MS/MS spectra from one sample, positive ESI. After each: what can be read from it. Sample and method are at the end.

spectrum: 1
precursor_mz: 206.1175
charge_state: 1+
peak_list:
  50.015: 192  # C4H2+•
  51.023: 270  # C4H3+
  53.003: 221  # C3HO+
  55.018: 84  # C3H3O+
  55.935: 269
  56.050: 658  # C3H6N+
  56.965: 303
  57.058: 113
  57.070: 101  # C4H9+
  57.935: 436
  59.991: 59
  65.039: 79  # C5H5+
  79.054: 62  # C6H7+
  91.054: 652  # C7H7+
  98.060: 79  # C5H8NO+
  105.070: 100  # C8H9+
  108.958: 63
  113.963: 84
  115.964: 116
  116.972: 206
  117.070: 227  # C9H9+
  119.086: 343  # C9H11+
  121.065: 61  # C8H9O+
  133.974: 60
  147.080: 1000  # C10H11O+
  174.830: 50
  191.143: 221
  206.118: 379  # precursor
Result: The ion is C12H16NO2+. A better scan would help confirm this. Eluted at 419 s.

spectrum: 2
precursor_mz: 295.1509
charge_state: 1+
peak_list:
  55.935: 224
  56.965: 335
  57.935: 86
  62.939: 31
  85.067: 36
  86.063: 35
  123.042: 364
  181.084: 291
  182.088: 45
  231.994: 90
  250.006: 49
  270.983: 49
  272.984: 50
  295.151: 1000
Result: Ion formula probably C14H24NaO5+. A better scan would help confirm this. Eluted at 442 s.

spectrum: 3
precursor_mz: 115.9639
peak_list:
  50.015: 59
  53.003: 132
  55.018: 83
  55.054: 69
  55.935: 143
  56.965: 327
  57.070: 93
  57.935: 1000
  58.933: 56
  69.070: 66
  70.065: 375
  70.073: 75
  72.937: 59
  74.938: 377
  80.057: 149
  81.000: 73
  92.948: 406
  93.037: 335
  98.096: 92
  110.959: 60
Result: Reads as nickel adduct ion (NiC2H4NO+). Eluted at 375 s.

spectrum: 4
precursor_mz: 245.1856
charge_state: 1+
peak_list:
  53.003: 21
  53.042: 10
  56.050: 28
  56.965: 129
  57.070: 15
  58.065: 12
  59.070: 10
  63.955: 12
  69.070: 129  # C5H9+
  85.028: 23
  86.096: 1000  # C5H12N+
  87.099: 50
  97.008: 14
  99.041: 14
  116.012: 12
  120.982: 15
  154.921: 15
  163.027: 16
  218.052: 15
  245.186: 33  # precursor
Result: [M+H]+ of C12H24N2O3; a weak lead is H-Leu-Ile-OH, CCC(C)C(NC(=O)C(N)CC(C)C)C(=O)O or something close to it. Likely class: Carboxylic acids and derivatives. Eluted at 322 s.
Chance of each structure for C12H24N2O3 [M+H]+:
  Isoleucylisoleucine, CCC(C)C(N)C(=O)NC(C(=O)O)C(C)CC 6%
  Leucylleucine, CC(C)CC(N)C(=O)NC(CC(C)C)C(=O)O 5%
  H-Leu-Ile-OH, CCC(C)C(NC(=O)C(N)CC(C)C)C(=O)O 5%
  H-Ile-Leu-OH, CCC(C)C(N)C(=O)NC(CC(C)C)C(=O)O 4%
  something else 80%

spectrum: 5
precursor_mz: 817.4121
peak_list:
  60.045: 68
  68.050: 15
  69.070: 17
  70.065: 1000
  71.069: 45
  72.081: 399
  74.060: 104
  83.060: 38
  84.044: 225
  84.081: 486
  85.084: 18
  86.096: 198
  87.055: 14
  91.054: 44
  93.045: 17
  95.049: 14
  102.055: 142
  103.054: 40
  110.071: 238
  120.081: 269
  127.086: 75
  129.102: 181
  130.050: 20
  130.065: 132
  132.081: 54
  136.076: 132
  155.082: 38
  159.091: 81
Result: Fragments with one fitting formula: 159.091 C10H11N2+, 136.076 C8H10NO+, 132.081 C9H10N+, 130.065 C9H8N+, 129.102 C6H13N2O+, 120.081 C8H10N+, 110.071 C5H8N3+, 102.055 C4H8NO2+, 86.096 C5H12N+, 84.081 C5H10N+, 84.044 C4H6NO+, 74.060 C3H8NO+, 72.081 C4H10N+, 70.065 C4H8N+, 60.045 C2H6NO+. Often a marker: 120.081 (phenylalanine immonium), 110.071 (histidine immonium), 86.096 (leucine or isoleucine immonium); isomers are possible. Eluted at 459 s.

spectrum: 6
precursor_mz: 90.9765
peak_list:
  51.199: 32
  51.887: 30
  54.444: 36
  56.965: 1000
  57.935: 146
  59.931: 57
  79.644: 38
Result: Likely inorganic or metal-containing ion. Eluted at 443 s.

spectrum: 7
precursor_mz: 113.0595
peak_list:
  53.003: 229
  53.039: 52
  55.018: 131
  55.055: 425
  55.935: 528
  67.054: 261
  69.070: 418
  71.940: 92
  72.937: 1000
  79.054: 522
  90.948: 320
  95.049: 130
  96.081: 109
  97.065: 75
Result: Likely formula C6H8O2 ([M+H]+, ion C6H9O2+). Eluted at 422 s.

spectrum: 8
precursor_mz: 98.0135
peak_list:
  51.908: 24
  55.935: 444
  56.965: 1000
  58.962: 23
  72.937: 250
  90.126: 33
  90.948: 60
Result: Likely inorganic or metal-containing ion. Eluted at 357 s.

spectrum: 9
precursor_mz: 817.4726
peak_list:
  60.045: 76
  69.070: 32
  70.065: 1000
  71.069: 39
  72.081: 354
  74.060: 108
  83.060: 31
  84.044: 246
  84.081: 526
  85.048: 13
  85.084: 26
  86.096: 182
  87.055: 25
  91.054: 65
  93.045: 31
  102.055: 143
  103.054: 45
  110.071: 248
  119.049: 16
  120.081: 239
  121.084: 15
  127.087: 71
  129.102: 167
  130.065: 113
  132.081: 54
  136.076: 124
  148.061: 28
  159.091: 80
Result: Fragments with one fitting formula: 159.091 C10H11N2+, 136.076 C8H10NO+, 132.081 C9H10N+, 130.065 C9H8N+, 129.102 C6H13N2O+, 127.087 C6H11N2O+, 120.081 C8H10N+, 110.071 C5H8N3+, 102.055 C4H8NO2+, 91.054 C7H7+, 86.096 C5H12N+, 84.081 C5H10N+, 84.044 C4H6NO+, 74.060 C3H8NO+, 72.081 C4H10N+, 70.065 C4H8N+, 60.045 C2H6NO+. Often a marker: 120.081 (phenylalanine immonium), 110.071 (histidine immonium), 86.096 (leucine or isoleucine immonium); isomers are possible. Eluted at 459 s.

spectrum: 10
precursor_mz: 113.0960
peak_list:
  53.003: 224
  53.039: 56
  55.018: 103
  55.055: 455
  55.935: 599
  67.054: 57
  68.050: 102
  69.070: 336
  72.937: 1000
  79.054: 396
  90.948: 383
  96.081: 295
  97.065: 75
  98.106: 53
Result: Likely formula C7H12O ([M+H]+, ion C7H13O+). Some main peaks are unassigned, so the spectrum may be mixed. Eluted at 296 s.

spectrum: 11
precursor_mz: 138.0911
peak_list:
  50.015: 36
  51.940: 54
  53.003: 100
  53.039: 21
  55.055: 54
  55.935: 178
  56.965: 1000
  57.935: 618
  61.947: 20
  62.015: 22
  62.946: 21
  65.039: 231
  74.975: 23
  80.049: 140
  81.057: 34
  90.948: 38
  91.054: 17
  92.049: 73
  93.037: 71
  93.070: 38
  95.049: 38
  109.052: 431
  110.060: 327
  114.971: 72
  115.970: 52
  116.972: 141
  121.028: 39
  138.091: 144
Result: The ion is C8H12NO+. Some main peaks are unassigned, so the spectrum may be mixed. Eluted at 368 s.

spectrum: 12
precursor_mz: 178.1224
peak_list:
  50.015: 103  # C4H2+•
  51.023: 35
  51.940: 84
  53.003: 169  # C3HO+
  55.055: 29
  55.935: 125
  56.050: 121  # C3H6N+
  56.965: 1000
  57.070: 112  # C4H9+
  58.065: 353  # C3H8N+
  60.958: 24
  61.008: 19
  63.023: 67  # C5H3+
  64.927: 18
  65.039: 92  # C5H5+
  67.055: 24
  73.992: 22
  74.975: 27
  81.070: 32
  88.022: 107
  91.054: 752  # C7H7+
  92.058: 41
  97.065: 20
  102.055: 32
  119.049: 147  # C8H7O+
  132.958: 22
  172.954: 158
  178.123: 498  # precursor
Result: The ion is C11H16NO+. Eluted at 238 s.
Chance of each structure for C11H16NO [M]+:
  trimethyl(phenacyl)azanium, C[N+](C)(C)CC(=O)c1ccccc1 30%
  something else 70%

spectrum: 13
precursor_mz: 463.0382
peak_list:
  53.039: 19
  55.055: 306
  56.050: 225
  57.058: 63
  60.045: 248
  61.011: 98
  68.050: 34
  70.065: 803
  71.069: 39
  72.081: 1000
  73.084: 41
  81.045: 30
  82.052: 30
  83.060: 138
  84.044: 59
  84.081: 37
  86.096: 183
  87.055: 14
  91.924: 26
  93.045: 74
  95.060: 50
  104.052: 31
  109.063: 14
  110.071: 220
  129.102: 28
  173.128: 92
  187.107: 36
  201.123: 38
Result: Fragments with one fitting formula: 110.071 C5H8N3+, 95.060 C5H7N2+, 93.045 C5H5N2+, 86.096 C5H12N+, 84.044 C4H6NO+, 83.060 C4H7N2+, 72.081 C4H10N+, 70.065 C4H8N+, 60.045 C2H6NO+, 56.050 C3H6N+, 55.055 C4H7+. Often a marker: 110.071 (histidine immonium), 86.096 (leucine or isoleucine immonium), 70.065 (proline immonium); isomers are possible. Eluted at 334 s.

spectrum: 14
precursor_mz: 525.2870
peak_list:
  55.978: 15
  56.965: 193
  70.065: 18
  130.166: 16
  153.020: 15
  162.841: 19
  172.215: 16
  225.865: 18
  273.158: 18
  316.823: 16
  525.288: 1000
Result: The ion is C22H46NaO12+. Another ion of the same compound would help confirm this. Eluted at 345 s.

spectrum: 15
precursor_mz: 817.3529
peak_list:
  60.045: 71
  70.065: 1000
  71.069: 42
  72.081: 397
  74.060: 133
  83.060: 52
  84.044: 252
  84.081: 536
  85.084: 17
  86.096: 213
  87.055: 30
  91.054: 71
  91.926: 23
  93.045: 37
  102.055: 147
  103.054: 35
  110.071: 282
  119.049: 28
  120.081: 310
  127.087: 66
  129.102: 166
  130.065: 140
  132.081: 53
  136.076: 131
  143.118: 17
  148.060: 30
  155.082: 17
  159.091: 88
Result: Fragments with one fitting formula: 159.091 C10H11N2+, 136.076 C8H10NO+, 132.081 C9H10N+, 130.065 C9H8N+, 129.102 C6H13N2O+, 127.087 C6H11N2O+, 120.081 C8H10N+, 102.055 C4H8NO2+, 91.054 C7H7+, 86.096 C5H12N+, 84.081 C5H10N+, 84.044 C4H6NO+, 83.060 C4H7N2+, 74.060 C3H8NO+, 72.081 C4H10N+, 70.065 C4H8N+, 60.045 C2H6NO+. Often a marker: 120.081 (phenylalanine immonium), 86.096 (leucine or isoleucine immonium), 84.081 (lysine or pipecolate immonium); isomers are possible. Eluted at 459 s.

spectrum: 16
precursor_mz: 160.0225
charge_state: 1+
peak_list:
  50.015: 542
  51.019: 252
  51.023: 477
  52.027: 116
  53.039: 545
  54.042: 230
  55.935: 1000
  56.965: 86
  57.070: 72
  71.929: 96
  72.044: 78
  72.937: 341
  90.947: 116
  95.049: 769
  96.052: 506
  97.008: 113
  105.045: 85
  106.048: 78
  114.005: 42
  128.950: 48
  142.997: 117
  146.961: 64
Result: Mass differences fit NH3 to 142.997. Fragments with one fitting formula: 142.997 C5H3O5+, 105.045 C6H5N2+, 72.044 C3H6NO+. Eluted at 368 s.

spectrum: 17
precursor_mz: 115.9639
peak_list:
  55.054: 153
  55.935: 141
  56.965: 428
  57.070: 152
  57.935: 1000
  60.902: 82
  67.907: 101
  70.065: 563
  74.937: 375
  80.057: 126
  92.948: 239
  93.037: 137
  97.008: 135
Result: Unassigned. Eluted at 426 s.

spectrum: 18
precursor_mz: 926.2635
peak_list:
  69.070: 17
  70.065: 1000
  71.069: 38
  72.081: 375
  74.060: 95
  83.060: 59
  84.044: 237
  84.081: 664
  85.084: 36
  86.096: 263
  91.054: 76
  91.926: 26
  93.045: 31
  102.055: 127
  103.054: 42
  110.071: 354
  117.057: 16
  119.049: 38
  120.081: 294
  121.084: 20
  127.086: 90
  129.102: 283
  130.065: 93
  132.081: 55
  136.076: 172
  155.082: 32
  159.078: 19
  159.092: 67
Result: Fragments with one fitting formula: 159.092 C10H11N2+, 136.076 C8H10NO+, 132.081 C9H10N+, 130.065 C9H8N+, 129.102 C6H13N2O+, 127.086 C6H11N2O+, 120.081 C8H10N+, 110.071 C5H8N3+, 102.055 C4H8NO2+, 91.054 C7H7+, 86.096 C5H12N+, 84.081 C5H10N+, 84.044 C4H6NO+, 83.060 C4H7N2+, 74.060 C3H8NO+, 72.081 C4H10N+, 70.065 C4H8N+. Often a marker: 136.076 (tyrosine immonium), 120.081 (phenylalanine immonium), 110.071 (histidine immonium); isomers are possible. Eluted at 460 s.

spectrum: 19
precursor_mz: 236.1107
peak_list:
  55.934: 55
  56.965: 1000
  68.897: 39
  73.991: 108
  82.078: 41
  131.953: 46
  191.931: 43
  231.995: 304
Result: The ion is C9H18NO6+. Some main peaks are unassigned, so the spectrum may be mixed. Eluted at 315 s.

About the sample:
Sample origin: Homo sapiens
MS platform: Q Exactive
This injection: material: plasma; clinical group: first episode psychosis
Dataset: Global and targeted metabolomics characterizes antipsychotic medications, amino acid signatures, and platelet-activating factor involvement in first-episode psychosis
